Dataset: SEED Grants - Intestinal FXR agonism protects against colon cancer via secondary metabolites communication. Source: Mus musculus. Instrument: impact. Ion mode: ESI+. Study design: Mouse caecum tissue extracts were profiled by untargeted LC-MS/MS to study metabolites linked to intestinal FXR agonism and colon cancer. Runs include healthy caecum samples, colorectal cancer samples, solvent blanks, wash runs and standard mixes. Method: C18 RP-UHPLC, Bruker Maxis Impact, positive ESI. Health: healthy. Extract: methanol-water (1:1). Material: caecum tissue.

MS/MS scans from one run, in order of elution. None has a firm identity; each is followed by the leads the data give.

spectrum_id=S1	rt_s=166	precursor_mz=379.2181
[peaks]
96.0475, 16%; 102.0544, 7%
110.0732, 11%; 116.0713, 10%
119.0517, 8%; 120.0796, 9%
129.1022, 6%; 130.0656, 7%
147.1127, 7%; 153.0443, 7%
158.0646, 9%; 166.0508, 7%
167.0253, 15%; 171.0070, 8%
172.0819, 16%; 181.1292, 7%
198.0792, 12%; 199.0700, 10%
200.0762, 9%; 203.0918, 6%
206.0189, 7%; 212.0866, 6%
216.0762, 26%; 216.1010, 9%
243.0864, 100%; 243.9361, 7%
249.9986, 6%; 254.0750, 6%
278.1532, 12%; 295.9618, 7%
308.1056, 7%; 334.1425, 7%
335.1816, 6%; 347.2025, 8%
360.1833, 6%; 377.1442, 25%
Low-mass fragments fit 147.1127 C6H15N2O2+, 129.1022 C6H13N2O+, 102.0544 C4H8NO2+.

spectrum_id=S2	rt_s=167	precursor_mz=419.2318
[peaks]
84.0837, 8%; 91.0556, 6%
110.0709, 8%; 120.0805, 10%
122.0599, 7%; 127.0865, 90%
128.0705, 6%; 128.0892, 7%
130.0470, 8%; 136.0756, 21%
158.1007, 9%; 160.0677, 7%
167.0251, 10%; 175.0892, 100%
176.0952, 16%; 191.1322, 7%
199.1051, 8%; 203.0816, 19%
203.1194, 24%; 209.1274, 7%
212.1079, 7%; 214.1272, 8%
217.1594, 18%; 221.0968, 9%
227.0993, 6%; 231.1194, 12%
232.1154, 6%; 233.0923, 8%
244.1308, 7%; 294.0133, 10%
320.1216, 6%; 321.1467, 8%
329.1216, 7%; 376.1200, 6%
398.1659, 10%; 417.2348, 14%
Low-mass fragments fit 136.0756 C8H10NO+, 128.0705 C6H10NO2+, 127.0865 C6H11N2O+, 122.0599 C7H8NO+, 120.0805 C8H10N+, 110.0709 C5H8N3+. Possible markers: 136.0756 (tyrosine immonium).

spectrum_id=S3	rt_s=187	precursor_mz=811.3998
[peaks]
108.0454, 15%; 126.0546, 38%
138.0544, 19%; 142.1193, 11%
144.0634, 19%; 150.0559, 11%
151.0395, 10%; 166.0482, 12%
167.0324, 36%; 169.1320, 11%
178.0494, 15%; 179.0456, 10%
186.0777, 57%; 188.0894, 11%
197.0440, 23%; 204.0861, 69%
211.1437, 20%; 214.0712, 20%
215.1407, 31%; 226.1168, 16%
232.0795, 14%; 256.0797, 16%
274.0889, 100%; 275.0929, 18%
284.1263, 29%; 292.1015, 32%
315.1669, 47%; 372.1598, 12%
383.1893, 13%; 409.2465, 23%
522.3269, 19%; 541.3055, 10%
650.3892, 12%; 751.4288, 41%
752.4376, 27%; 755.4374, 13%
Low-mass fragments fit 138.0544 C7H8NO2+, 126.0546 C6H8NO2+.

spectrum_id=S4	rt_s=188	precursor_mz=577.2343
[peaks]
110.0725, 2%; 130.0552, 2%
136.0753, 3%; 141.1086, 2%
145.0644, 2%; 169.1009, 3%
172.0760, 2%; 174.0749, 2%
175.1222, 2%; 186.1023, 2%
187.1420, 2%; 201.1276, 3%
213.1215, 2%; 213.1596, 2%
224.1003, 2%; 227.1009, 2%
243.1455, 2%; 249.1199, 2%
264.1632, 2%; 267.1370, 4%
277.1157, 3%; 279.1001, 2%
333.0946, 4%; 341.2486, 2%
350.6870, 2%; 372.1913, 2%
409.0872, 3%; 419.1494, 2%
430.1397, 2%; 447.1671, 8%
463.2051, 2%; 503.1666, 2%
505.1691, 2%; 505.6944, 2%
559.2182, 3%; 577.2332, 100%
Low-mass fragments fit 169.1009 C13H13+, 136.0753 C8H10NO+. Possible markers: 136.0753 (tyrosine immonium).

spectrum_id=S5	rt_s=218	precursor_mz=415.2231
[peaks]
107.0458, 7% (C2H7N2O3+); 108.0640, 7%
121.0833, 10%; 130.9996, 9%
137.0593, 71% (C8H9O2+); 137.0966, 7% (C9H13O+)
138.0637, 7%; 149.0620, 12%
152.0702, 7% (C8H10NO2+); 166.0876, 6%
171.1129, 11% (C8H15N2O2+); 179.0750, 10%
180.0753, 6%; 202.0834, 6%
207.1288, 6%; 213.1629, 8% (C16H21+)
220.1331, 100% (C13H18NO2+ (loss of C10H13NO3)); 221.1375, 6%
225.1246, 6%; 233.0402, 6%
235.0933, 9%; 237.1573, 27%
238.1612, 9%; 239.1188, 7%
245.1292, 6%; 250.1443, 68% (C14H20NO3+ (loss of C9H11NO2))
251.1483, 12%; 253.1997, 11%
267.1702, 26% (C14H23N2O3+ (loss of C9H8O2)); 289.0738, 7%
336.9331, 7%; 351.1742, 7%
355.2157, 6%; 367.1439, 6%
400.2651, 6%; 415.2283, 11%
Tentative composition C23H31N2O5+.

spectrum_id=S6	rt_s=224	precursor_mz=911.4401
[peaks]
129.0994, 5%; 132.0990, 5%
132.9867, 4% (C2HN2O5+); 137.0816, 7% (C6H9N4+)
165.0516, 4% (C7H10NaO3+); 185.1261, 4% (C7H18N2NaO2+)
188.0714, 4%; 217.1164, 8%
219.1400, 5%; 301.1142, 4%
334.1752, 4% (C17H24N3O4+); 336.2510, 4%
364.1815, 11%; 376.1248, 4% (C19H19N3NaO4+)
431.1349, 4%; 432.4989, 4%
439.6772, 4%; 448.8683, 5%
467.2153, 100%; 468.2141, 16%
547.6758, 4%; 607.2180, 5%
608.2534, 4%; 611.7147, 5%
652.3165, 5%; 654.0554, 5%
661.6369, 5%; 688.1941, 5%
688.3678, 5%; 691.2828, 4%
731.4315, 4% (C40H60N4NaO7+ (loss of C8H4O5)); 776.7426, 6%
794.2393, 4%; 823.4101, 6%
890.8577, 5%; 898.4769, 4%
[2M+Na]+ of C24H32N2O6; best candidate, uncertain: JBIR-94, COc1cc(CCC(=O)NCCCCNC(=O)CCc2ccc(O)c(OC)c2)ccc1O. Class: Phenols. This ion alone may not settle the call.

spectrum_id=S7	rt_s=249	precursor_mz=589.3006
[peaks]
343.1651, 100% (C19H23N2O4+); 344.1712, 29%
466.2327, 6% (C26H32N3O5+ (loss of C7H9NO)); 467.2405, 5% (C28H35O6+ (loss of C5H6N4))
468.2467, 5% (C26H34N3O5+ (loss of C7H7NO)); 469.2569, 2%
[M+H]+ of C33H40N4O6; best candidate, uncertain: C=CC1=C(C)C(CC2=NC(=Cc3[nH]c(CC4NC(=O)C(C)=C4CC)c(C)c3CCC(=O)O)C(CCC(=O)O)=C2C)NC1=O. Class: Tetrapyrroles and derivatives.
Candidates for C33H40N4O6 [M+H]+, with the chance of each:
- C=CC1=C(C)C(CC2=NC(=Cc3[nH]c(CC4NC(=O)C(C)=C4CC)c(C)c3CCC(=O)O)C(CCC(=O)O)=C2C)NC1=O (0.55)
- other (0.45)

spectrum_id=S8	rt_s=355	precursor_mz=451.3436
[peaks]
95.0838, 17%; 107.0852, 16% (C8H11+)
121.0990, 11%; 133.1012, 15% (C10H13+)
135.1162, 28% (C10H15+); 145.1005, 12% (C11H13+)
147.1172, 19% (C11H15+); 149.1319, 22% (C11H17+)
159.1169, 14% (C12H15+); 161.1310, 32%
163.1482, 11% (C12H19+); 175.1473, 31% (C13H19+)
176.1496, 7%; 187.1460, 18%
189.1651, 22%; 201.1647, 19%
203.1809, 15%; 215.1778, 26%
216.1801, 7%; 217.1967, 12%
229.1927, 17%; 239.1661, 9%
241.1932, 8%; 243.2097, 15% (C18H27+)
251.1637, 11% (C15H23O3+); 253.1830, 20%
257.2295, 18%; 265.1849, 9%
279.1965, 11%; 305.2095, 19% (C19H29O3+ (loss of C8H18O2))
333.2405, 16% (C21H33O3+ (loss of C6H14O2)); 357.2764, 10% (C24H37O2+ (loss of C3H10O3))
397.3092, 17% (C27H41O2+ (loss of 3 H2O)); 415.3199, 100% (C27H43O3+ (loss of 2 H2O))
416.3226, 35%; 449.2571, 10%
Tentative composition C27H47O5+. The call may need more than this one scan.

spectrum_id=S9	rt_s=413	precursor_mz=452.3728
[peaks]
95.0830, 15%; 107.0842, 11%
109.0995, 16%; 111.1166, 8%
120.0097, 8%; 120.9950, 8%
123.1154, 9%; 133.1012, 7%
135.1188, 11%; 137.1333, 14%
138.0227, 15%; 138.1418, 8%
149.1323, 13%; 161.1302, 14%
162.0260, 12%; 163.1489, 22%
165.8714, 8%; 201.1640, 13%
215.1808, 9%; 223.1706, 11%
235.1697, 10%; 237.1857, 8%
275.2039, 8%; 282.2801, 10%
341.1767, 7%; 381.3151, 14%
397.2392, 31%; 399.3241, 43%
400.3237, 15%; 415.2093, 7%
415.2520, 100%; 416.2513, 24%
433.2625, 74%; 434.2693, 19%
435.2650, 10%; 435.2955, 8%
Tentative composition C27H50NO4+. Much of the strong signal is not assigned to this ion.

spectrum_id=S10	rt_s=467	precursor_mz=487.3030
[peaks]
93.0715, 10%; 95.0876, 12%
109.1022, 16%; 123.1147, 7%
135.1171, 8% (C10H15+); 147.1181, 7%
154.0638, 6%; 159.0795, 6% (C11H11O+)
160.1154, 5%; 161.1323, 5% (C12H17+)
165.0994, 5%; 170.0927, 5%
170.9860, 5%; 189.0519, 6% (C9H10NaO3+)
191.0722, 5%; 195.1122, 8%
196.0722, 9%; 197.0804, 100% (C10H13O4+)
198.0839, 5%; 203.1043, 5% (C11H16NaO2+)
205.0847, 7% (C12H13O3+); 206.0935, 4%
207.1024, 6%; 215.1086, 5%
219.0989, 11% (C11H16NaO3+); 219.1756, 5%
231.1013, 11% (C14H15O3+); 235.0986, 8%
237.1973, 5%; 250.9680, 5%
255.1163, 5%; 261.1150, 5%
273.1419, 4%; 305.2535, 5%
313.2742, 10% (C19H37O3+ (loss of C8H7NaO3)); 315.2220, 5%
Tentative composition C27H44NaO6+.
Candidates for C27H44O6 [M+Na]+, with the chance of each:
- Periplocoside N, CC1OC(OC(C)C2(O)CCC3C4CC=C5CC(O)CCC5(C)C4CCC32C)CC(O)C1O (0.21)
- CC(O)C1CCC2(O)C3CC=C4CC(OC5CC(O)C(O)C(C)O5)CCC4(C)C3CCC12C (0.05)
- CC1OC(OC(C)C2CCC3(O)C4CC=C5CC(O)CCC5(C)C4CCC23C)CC(O)C1O (0.03)
- other (0.71)
